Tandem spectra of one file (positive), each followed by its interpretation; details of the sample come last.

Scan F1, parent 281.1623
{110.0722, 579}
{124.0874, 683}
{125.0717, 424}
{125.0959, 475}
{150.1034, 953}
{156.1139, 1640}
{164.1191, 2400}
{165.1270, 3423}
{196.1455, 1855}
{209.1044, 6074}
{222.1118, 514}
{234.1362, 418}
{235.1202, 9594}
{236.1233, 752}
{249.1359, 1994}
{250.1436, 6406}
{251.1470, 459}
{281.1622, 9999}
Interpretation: Formula: undetermined. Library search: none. Eluted at 1.2 min.

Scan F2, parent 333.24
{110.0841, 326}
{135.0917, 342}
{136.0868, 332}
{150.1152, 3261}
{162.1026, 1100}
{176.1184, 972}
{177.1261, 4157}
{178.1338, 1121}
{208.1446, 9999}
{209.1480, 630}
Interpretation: By mass alone: 162.1026 C9H12N3+. Formula: undetermined. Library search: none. Eluted at 1.2 min.

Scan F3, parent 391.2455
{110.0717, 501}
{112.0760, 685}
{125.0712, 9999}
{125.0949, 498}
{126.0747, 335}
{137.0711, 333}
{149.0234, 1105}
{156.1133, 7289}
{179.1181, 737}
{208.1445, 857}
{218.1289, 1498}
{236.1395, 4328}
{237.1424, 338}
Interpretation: By mass alone: 156.1133 C7H14N3O+, 125.0712 C6H9N2O+, 112.0760 C6H10NO+. Formula: undetermined. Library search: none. Eluted at 1.2 min.

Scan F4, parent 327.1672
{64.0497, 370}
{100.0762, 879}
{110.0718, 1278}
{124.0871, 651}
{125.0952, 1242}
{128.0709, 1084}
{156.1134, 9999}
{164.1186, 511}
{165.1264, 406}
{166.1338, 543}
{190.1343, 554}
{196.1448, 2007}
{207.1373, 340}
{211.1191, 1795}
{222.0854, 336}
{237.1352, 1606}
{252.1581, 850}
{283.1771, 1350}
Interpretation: By mass alone: 166.1338 C9H16N3+, 164.1186 C9H14N3+, 156.1134 C7H14N3O+, 128.0709 C6H10NO2+, 124.0871 C6H10N3+, 100.0762 C5H10NO+. Formula: undetermined. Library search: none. Eluted at 1.3 min.

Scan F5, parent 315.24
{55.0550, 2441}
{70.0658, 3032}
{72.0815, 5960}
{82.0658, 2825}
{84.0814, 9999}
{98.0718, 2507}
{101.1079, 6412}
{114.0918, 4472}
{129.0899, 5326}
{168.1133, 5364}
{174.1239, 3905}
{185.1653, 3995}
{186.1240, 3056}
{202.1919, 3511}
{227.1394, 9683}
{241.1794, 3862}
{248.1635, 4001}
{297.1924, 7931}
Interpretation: By mass alone: 174.1239 C7H16N3O2+, 168.1133 C8H14N3O+, 114.0918 C6H12NO+, 101.1079 C5H13N2+, 84.0814 C5H10N+, 82.0658 C5H8N+, 72.0815 C4H10N+, 70.0658 C4H8N+, 55.0550 C4H7+. Formula: undetermined. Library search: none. Eluted at 1.3 min.

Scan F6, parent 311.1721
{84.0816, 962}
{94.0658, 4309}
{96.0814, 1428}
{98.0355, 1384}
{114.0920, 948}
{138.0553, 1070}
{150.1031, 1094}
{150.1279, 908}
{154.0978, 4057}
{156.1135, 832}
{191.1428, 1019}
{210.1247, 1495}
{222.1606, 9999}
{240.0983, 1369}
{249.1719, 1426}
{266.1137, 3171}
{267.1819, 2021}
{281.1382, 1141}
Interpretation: By mass alone: 156.1135 C7H14N3O+, 154.0978 C7H12N3O+, 150.1279 C10H16N+, 138.0553 C7H8NO2+, 114.0920 C6H12NO+, 96.0814 C6H10N+, 94.0658 C6H8N+, 84.0816 C5H10N+. Formula: undetermined. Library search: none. Eluted at 1.2 min.

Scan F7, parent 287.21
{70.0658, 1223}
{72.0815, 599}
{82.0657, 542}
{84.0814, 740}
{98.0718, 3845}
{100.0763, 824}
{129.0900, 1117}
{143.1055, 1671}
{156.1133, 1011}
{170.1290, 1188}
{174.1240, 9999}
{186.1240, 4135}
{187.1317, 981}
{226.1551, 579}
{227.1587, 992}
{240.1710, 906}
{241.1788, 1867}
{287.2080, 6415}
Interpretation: By mass alone: 174.1240 C7H16N3O2+, 100.0763 C5H10NO+, 84.0814 C5H10N+, 82.0657 C5H8N+, 72.0815 C4H10N+, 70.0658 C4H8N+. Formula: undetermined. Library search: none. Eluted at 1.3 min.

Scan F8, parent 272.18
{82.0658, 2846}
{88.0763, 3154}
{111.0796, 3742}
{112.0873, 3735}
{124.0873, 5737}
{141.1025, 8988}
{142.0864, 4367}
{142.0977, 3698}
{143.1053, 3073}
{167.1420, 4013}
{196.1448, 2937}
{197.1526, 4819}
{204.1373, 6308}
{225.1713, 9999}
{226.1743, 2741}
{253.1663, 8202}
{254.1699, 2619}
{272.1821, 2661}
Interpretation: By mass alone: 142.0977 C6H12N3O+, 141.1025 C7H13N2O+, 88.0763 C4H10NO+, 82.0658 C5H8N+. Formula: undetermined. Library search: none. Eluted at 1.3 min.

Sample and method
Organism or sample type: Euphorbiaceae
MS platform: Q-Exactive Plus
Preparation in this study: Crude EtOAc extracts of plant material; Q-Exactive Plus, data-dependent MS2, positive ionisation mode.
This injection: material: plant crude extract; method: Q-Exactive Plus, ddMS2, positive mode; extract: ethyl acetate; setting: New Caledonia
Dataset: New Caledonian Euphorbiaceae part1
